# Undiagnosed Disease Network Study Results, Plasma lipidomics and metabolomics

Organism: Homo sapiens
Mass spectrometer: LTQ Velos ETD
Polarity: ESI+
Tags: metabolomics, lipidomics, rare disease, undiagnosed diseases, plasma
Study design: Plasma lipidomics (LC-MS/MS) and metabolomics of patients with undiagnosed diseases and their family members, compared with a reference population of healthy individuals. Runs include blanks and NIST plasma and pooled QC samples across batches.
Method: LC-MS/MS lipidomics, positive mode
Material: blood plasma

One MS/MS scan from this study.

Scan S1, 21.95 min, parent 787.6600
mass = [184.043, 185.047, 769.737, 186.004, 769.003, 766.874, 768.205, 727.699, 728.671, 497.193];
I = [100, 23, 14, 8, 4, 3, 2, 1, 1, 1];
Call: Tentatively the lipid SM 40:2;O2 (C45H89N2O6P, [M+H]+). The selected precursor is its M+2 isotope peak.
